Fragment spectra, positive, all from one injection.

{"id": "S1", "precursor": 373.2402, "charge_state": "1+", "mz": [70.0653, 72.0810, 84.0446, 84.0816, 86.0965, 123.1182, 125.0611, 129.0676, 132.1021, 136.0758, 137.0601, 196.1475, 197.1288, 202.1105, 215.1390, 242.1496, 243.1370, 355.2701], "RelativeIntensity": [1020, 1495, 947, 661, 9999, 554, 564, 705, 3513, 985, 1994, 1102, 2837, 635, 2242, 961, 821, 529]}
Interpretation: Fragments with one fitting formula: 86.0965 C5H12N+, 84.0816 C5H10N+, 84.0446 C4H6NO+, 72.0810 C4H10N+, 70.0653 C4H8N+. No formula scored well. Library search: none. RT 2.3 min.

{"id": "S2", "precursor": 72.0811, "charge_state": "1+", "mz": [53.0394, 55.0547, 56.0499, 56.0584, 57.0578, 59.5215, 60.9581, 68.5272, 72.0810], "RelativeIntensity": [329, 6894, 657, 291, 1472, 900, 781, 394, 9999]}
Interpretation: Ion formula C4H10N+; adduct and structure open. RT 2.2 min.
Peak assignments: 55.0547 C4H7+ (NH3 lost); 56.0499 C3H6N+ (CH4 lost); 72.0810 C4H10N+ precursor

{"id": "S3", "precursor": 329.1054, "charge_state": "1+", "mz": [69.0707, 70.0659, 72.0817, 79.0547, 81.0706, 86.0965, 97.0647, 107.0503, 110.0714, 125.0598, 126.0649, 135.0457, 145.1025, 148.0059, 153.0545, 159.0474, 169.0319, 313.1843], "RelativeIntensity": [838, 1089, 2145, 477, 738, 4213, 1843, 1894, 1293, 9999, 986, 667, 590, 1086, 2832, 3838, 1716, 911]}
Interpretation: Fragments with one fitting formula: 107.0503 C7H7O+, 86.0965 C5H12N+, 81.0706 C6H9+, 72.0817 C4H10N+, 70.0659 C4H8N+, 69.0707 C5H9+. No formula scored well. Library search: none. RT 2.4 min.

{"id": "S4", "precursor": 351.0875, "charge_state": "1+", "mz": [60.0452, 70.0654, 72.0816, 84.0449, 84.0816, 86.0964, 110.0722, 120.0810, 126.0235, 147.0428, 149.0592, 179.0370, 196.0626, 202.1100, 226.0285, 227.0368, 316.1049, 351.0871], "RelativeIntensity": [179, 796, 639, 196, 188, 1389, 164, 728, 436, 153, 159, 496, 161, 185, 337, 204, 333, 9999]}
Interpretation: Fragments with one fitting formula: 120.0810 C8H10N+, 86.0964 C5H12N+, 84.0816 C5H10N+, 84.0449 C4H6NO+, 72.0816 C4H10N+, 70.0654 C4H8N+, 60.0452 C2H6NO+. No formula scored well. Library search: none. RT 2.4 min.

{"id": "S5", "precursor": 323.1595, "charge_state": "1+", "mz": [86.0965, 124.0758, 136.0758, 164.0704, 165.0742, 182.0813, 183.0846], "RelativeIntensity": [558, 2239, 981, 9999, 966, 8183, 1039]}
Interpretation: Tentative composition C16H23N2O5+. RT 2.4 min.
Peak assignments: 86.0965 C5H12N+; 124.0758 C7H10NO+; 136.0758 C8H10NO+; 164.0704 C9H10NO2+; 182.0813 C9H12NO3+

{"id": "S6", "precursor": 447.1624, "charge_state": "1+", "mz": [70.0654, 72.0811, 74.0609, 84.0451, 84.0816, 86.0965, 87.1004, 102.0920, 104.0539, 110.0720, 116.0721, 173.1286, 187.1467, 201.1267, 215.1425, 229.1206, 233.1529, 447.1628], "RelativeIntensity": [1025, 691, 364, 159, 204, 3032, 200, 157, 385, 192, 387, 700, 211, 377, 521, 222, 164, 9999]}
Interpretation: Fragments with one fitting formula: 102.0920 C5H12NO+, 86.0965 C5H12N+, 84.0816 C5H10N+, 84.0451 C4H6NO+, 74.0609 C3H8NO+, 72.0811 C4H10N+, 70.0654 C4H8N+. No formula scored well. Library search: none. RT 2.1 min.

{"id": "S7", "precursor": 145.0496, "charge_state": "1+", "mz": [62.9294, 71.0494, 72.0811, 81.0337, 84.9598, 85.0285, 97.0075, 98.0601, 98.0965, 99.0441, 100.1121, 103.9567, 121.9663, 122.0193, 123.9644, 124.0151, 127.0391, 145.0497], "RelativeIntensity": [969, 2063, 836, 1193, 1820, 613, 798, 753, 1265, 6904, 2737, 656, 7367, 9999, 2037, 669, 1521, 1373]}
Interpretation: Ion formula C6H9O4+; adduct and structure open. Possibly formed in the source. Some main peaks are unassigned, so the spectrum may be mixed. RT 2.3 min.

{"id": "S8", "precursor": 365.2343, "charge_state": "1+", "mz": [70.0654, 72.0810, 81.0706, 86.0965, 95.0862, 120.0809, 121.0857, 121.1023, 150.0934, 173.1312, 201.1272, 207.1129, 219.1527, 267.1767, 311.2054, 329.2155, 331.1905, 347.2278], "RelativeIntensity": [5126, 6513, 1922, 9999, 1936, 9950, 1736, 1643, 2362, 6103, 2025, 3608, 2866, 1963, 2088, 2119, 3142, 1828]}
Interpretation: Fragments with one fitting formula: 121.1023 C9H13+, 120.0809 C8H10N+, 95.0862 C7H11+, 86.0965 C5H12N+, 81.0706 C6H9+, 72.0810 C4H10N+, 70.0654 C4H8N+. No formula scored well. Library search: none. RT 2.4 min.

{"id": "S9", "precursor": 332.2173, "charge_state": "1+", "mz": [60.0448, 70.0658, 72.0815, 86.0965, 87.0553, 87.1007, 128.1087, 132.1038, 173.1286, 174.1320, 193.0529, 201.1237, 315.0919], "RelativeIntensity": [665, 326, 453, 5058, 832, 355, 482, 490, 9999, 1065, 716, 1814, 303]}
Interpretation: [M+H]+ of C15H29N3O5; a weak lead is Ser-Ile-Leu, CCC(C)C(NC(=O)C(N)CO)C(=O)NC(CC(C)C)C(=O)O or something close to it. Class: Carboxylic acids and derivatives. RT 2.2 min.
Peak assignments: 60.0448 C2H6NO+; 72.0815 C4H10N+; 86.0965 C5H12N+; 87.0553 C3H7N2O+; 173.1286 C8H17N2O2+; 201.1237 C9H17N2O3+
Chance of each structure for C15H29N3O5 [M+H]+: Ser-Ile-Ile, CCC(C)C(NC(=O)C(NC(=O)C(N)CO)C(C)CC)C(=O)O 0.16; Ser-Ile-Leu, CCC(C)C(NC(=O)C(N)CO)C(=O)NC(CC(C)C)C(=O)O 0.10; Ser-Leu-Leu, CC(C)CC(NC(=O)C(CC(C)C)NC(=O)C(N)CO)C(=O)O 0.04; Ser-Leu-Ile, CCC(C)C(NC(=O)C(CC(C)C)NC(=O)C(N)CO)C(=O)O 0.04; other 0.66

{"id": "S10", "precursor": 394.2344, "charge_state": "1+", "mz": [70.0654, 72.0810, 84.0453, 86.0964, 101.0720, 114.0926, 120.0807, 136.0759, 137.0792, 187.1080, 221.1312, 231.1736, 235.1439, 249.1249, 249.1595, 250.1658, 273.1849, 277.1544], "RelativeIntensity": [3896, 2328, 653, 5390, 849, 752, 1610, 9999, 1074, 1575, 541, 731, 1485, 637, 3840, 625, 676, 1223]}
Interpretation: C20H32N3O5+; most likely C20H31N3O5 as [M+H]+. No structure assigned. RT 2.3 min.
Peak assignments: 70.0654 C4H8N+; 72.0810 C4H10N+; 84.0453 C4H6NO+; 86.0964 C5H12N+; 101.0720 C4H9N2O+; 114.0926 C6H12NO+; 120.0807 C8H10N+; 136.0759 C8H10NO+; 187.1080 C8H15N2O3+; 221.1312 C17H17+; 231.1736 C16H23O+; 235.1439 C13H19N2O2+; 249.1249 C13H17N2O3+; 249.1595 C14H21N2O2+; 273.1849 C18H25O2+; 277.1544 C15H21N2O3+
Chance of each structure for C20H31N3O5 [M+H]+: Tyr-Val-Leu, CC(C)CC(NC(=O)C(NC(=O)C(N)Cc1ccc(O)cc1)C(C)C)C(=O)O 0.07; Val-Tyr-Ile, CCC(C)C(NC(=O)C(Cc1ccc(O)cc1)NC(=O)C(N)C(C)C)C(=O)O 0.03; other 0.90

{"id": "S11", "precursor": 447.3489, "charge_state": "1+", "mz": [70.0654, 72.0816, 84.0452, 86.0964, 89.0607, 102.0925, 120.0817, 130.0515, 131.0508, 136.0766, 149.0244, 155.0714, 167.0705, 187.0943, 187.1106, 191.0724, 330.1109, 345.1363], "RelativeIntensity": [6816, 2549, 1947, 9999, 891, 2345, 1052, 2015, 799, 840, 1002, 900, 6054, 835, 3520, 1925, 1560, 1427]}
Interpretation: Fragments with one fitting formula: 136.0766 C8H10NO+, 120.0817 C8H10N+, 102.0925 C5H12NO+, 89.0607 C4H9O2+, 86.0964 C5H12N+, 84.0452 C4H6NO+, 72.0816 C4H10N+, 70.0654 C4H8N+. No formula scored well. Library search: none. RT 2.2 min.

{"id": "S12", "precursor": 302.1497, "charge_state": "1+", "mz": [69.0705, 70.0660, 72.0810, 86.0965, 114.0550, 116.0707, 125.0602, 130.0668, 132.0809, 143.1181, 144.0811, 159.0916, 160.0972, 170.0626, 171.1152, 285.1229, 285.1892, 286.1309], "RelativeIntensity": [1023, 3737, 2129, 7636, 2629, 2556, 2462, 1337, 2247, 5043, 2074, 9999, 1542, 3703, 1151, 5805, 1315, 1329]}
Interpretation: [M+H]+ of C16H19N3O3; probably trp-pro, NC(Cc1c[nH]c2ccccc12)C(=O)N1CCCC1C(=O)O or a near isomer. RT 2.2 min.
Peak assignments: 69.0705 C5H9+; 70.0660 C4H8N+; 72.0810 C4H10N+; 86.0965 C5H12N+; 114.0550 C5H8NO2+; 116.0707 C5H10NO2+; 125.0602 C7H9O2+; 132.0809 C9H10N+; 143.1181 C7H15N2O+; 144.0811 C10H10N+; 159.0916 C10H11N2+; 285.1229 C16H17N2O3+ (NH3 lost); 286.1309 C16H18N2O3+•
Chance of each structure for C16H19N3O3 [M+H]+: trp-pro, NC(Cc1c[nH]c2ccccc12)C(=O)N1CCCC1C(=O)O 0.78; other 0.22

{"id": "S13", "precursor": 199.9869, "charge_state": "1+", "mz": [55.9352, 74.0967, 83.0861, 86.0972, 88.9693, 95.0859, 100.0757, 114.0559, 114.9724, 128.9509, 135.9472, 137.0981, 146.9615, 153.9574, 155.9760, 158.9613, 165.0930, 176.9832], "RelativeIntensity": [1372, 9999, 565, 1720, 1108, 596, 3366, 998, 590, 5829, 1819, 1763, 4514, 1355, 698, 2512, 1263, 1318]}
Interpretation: Likely inorganic or metal-containing ion. A better scan would help confirm this. RT 2.2 min.

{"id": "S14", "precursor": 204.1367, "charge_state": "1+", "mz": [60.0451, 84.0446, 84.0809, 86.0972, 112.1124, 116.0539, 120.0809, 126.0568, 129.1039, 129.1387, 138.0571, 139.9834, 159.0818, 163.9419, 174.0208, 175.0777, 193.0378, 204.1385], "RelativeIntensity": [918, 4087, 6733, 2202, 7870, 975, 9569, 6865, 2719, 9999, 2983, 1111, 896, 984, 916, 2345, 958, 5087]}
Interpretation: Neutral losses: C2H5NO2 to 129.1039. Fragments with one fitting formula: 120.0809 C8H10N+, 112.1124 C7H14N+, 86.0972 C5H12N+, 84.0809 C5H10N+, 84.0446 C4H6NO+, 60.0451 C2H6NO+. No formula scored well. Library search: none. RT 2.3 min.

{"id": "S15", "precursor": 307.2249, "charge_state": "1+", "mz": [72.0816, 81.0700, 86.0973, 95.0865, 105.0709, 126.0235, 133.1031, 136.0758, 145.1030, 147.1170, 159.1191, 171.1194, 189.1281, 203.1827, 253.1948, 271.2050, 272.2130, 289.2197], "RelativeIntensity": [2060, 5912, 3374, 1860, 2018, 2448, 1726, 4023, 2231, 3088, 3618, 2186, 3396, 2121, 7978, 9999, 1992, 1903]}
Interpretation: Neutral losses: 2 H2O to 271.2050, 3 H2O to 253.1948. Fragments with one fitting formula: 147.1170 C11H15+, 105.0709 C8H9+, 95.0865 C7H11+, 86.0973 C5H12N+, 81.0700 C6H9+, 72.0816 C4H10N+. No formula scored well. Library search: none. RT 2.4 min.

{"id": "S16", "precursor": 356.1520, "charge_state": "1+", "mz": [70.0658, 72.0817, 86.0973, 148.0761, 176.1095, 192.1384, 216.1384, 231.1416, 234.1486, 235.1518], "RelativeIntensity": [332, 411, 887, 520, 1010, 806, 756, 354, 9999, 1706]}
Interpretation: Ranked ion formulas (unconfirmed): C17H26NO5S+ 0.55. If right, neutral C17H25NO5S, [M+H]+. Assuming C17H26NO5S+: assigned ions: 234.1486 C14H20NO2+, 216.1384 C14H18NO+, 192.1384 C12H18NO+, 176.1095 C8H18NOS+, 148.0761 C9H10NO+, 86.0973 C5H12N+, 72.0817 C4H10N+. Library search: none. RT 2.4 min.

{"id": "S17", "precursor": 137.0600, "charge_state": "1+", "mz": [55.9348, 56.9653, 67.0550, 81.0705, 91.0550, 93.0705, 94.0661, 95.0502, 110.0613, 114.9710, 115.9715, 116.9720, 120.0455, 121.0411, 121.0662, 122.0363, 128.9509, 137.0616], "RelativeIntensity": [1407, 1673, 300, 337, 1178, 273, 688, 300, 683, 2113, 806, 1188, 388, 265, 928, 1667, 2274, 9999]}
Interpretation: Neutral losses: C2H2O to 95.0502, CO2 to 93.0705, CH2O2 to 91.0550. Fragments with one fitting formula: 95.0502 C6H7O+, 93.0705 C7H9+, 91.0550 C7H7+, 81.0705 C6H9+, 67.0550 C5H7+. No formula scored well. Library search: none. RT 2.3 min.

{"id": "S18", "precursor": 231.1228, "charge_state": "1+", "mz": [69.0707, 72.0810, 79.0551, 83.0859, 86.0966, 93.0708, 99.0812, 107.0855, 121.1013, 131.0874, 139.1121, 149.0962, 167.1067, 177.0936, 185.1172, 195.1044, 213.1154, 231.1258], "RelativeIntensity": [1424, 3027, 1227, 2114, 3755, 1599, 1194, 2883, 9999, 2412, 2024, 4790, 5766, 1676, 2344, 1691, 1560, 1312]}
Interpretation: Neutral losses: CH2O2 to 185.1172, CH2O2 + H2O to 167.1067, C5H8O4 to 99.0812, C6H10O5 to 69.0707. Fragments with one fitting formula: 121.1013 C9H13+, 107.0855 C8H11+, 99.0812 C6H11O+, 93.0708 C7H9+, 86.0966 C5H12N+, 83.0859 C6H11+, 79.0551 C6H7+, 72.0810 C4H10N+, 69.0707 C5H9+. No formula scored well. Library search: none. RT 2.3 min.

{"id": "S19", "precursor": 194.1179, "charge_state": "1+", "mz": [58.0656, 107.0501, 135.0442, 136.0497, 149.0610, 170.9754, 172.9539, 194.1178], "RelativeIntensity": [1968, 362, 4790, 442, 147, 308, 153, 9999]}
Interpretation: [M]+ of C11H16NO2; a weak lead is (4-carboxyphenyl)methyl-trimethylazanium, C[N+](C)(C)Cc1ccc(C(=O)O)cc1 or something close to it. RT 2.1 min.
Peak assignments: 58.0656 C3H8N+; 107.0501 C7H7O+ (C4H9NO lost); 135.0442 C8H7O2+ (C3H9N lost); 194.1178 C11H16NO2+ precursor
Chance of each structure for C11H16NO2 [M]+: (4-carboxyphenyl)methyl-trimethylazanium, C[N+](C)(C)Cc1ccc(C(=O)O)cc1 0.50; (3-carboxyphenyl)methyl-trimethylazanium, C[N+](C)(C)Cc1cccc(C(=O)O)c1 0.06; other 0.44

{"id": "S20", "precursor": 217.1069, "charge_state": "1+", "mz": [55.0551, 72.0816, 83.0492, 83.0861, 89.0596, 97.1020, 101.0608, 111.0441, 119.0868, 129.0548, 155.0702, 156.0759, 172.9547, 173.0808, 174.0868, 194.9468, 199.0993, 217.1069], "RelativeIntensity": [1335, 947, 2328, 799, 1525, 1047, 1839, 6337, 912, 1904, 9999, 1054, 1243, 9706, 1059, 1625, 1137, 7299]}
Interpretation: Tentatively Lactone G (AA-DEG), O=C1CCCCC(=O)OCCOCCO1 (C10H16O5, [M+H]+). RT 2.3 min.
Peak assignments: 55.0551 C4H7+; 83.0492 C5H7O+; 83.0861 C6H11+; 89.0596 C4H9O2+; 97.1020 C7H13+; 101.0608 C5H9O2+; 111.0441 C6H7O2+; 129.0548 C6H9O3+ (C4H8O2 lost); 155.0702 C8H11O3+ (C2H6O2 lost); 173.0808 C8H13O4+ (C2H4O lost); 217.1069 C10H17O5+ precursor
Chance of each structure for C10H16O5 [M+H]+: Lactone G (AA-DEG), O=C1CCCCC(=O)OCCOCCO1 0.61; other 0.39

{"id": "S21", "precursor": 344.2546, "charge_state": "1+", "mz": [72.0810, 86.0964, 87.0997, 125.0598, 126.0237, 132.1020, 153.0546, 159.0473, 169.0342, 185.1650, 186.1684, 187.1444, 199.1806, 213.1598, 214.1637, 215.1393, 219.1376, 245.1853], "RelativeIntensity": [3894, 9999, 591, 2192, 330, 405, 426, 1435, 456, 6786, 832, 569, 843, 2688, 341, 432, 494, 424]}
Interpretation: [M+H]+ of C17H33N3O4; a weak lead is Val-Leu-Ile, CCC(C)C(NC(=O)C(CC(C)C)NC(=O)C(N)C(C)C)C(=O)O or something close to it. RT 2.4 min.
Peak assignments: 72.0810 C4H10N+; 86.0964 C5H12N+; 125.0598 C7H9O2+; 132.1020 C6H14NO2+; 153.0546 C8H9O3+; 185.1650 C10H21N2O+; 187.1444 C9H19N2O2+; 199.1806 C11H23N2O+; 213.1598 C11H21N2O2+; 215.1393 C10H19N2O3+; 219.1376 C14H19O2+; 245.1853 C12H25N2O3+ (C5H9NO lost)
Chance of each structure for C17H33N3O4 [M+H]+: Val-Ile-Ile, CCC(C)C(NC(=O)C(NC(=O)C(N)C(C)C)C(C)CC)C(=O)O 0.06; Val-Ile-Leu, CCC(C)C(NC(=O)C(N)C(C)C)C(=O)NC(CC(C)C)C(=O)O 0.04; Val-Leu-Ile, CCC(C)C(NC(=O)C(CC(C)C)NC(=O)C(N)C(C)C)C(=O)O 0.03; other 0.87

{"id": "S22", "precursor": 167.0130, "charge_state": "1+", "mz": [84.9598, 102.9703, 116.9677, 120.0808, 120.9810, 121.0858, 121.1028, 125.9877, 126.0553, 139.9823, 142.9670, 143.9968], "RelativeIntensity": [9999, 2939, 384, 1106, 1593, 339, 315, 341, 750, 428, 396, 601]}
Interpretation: Probably not a sample metabolite as such: calcium adduct ion, CaC5H7N2O2+. A better scan would help confirm this. RT 2.3 min.

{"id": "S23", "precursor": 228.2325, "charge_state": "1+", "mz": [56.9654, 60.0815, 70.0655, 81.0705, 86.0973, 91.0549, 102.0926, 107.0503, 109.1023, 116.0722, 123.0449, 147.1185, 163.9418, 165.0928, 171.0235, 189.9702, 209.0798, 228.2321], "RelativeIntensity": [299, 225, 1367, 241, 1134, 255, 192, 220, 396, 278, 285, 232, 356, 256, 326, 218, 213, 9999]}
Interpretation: Tentative composition C14H30NO+. RT 2.2 min.
Peak assignments: 60.0815 C3H10N+; 70.0655 C4H8N+; 81.0705 C6H9+; 86.0973 C5H12N+; 109.1023 C8H13+; 228.2321 C14H30NO+ precursor

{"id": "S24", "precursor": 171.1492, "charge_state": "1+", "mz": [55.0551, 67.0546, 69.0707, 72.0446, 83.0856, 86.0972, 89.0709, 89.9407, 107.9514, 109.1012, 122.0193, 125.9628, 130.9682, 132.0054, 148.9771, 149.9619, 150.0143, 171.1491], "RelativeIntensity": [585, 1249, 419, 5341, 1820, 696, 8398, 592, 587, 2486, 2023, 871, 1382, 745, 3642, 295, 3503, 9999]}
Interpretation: Tentatively 3-Cyclohexyl-1,1-dimethylurea, CN(C)C(=O)NC1CCCCC1 (C9H18N2O, [M+H]+). RT 2.2 min.
Peak assignments: 55.0551 C4H7+; 67.0546 C5H7+; 69.0707 C5H9+; 72.0446 C3H6NO+ (C6H13N lost); 83.0856 C6H11+ (C3H8N2O lost); 86.0972 C5H12N+ (C4H7NO lost); 89.0709 C3H9N2O+ (C6H10 lost); 109.1012 C8H13+ (CH6N2O lost); 171.1491 C9H19N2O+ precursor
Chance of each structure for C9H18N2O [M+H]+: 3-Cyclohexyl-1,1-dimethylurea, CN(C)C(=O)NC1CCCCC1 0.61; other 0.39

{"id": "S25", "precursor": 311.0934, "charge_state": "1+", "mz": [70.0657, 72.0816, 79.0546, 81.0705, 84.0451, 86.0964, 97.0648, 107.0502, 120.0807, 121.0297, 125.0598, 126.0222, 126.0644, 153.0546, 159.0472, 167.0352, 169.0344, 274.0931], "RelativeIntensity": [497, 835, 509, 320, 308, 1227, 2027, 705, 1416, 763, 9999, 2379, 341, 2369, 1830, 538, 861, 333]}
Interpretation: Fragments with one fitting formula: 120.0807 C8H10N+, 107.0502 C7H7O+, 86.0964 C5H12N+, 79.0546 C6H7+, 72.0816 C4H10N+. No formula scored well. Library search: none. RT 2.4 min.

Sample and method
Organism: Mus musculus
Instrument: Q-Exactive
Preparation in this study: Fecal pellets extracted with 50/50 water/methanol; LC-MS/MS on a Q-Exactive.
Medium: high-fat diet
Time: collection 7
Material: feces
Dose: 4 weeks
Genotype: LDLR knockout
Treatment: intermittent hypoxia (IHH)
Setting: In chamber
Cage: 9
Latitude and longitude as deposited: 32.84 N, 117.26 W
Extract: 50/50 water/methanol
Study: Mouse Fecal Metabolites
MassIVE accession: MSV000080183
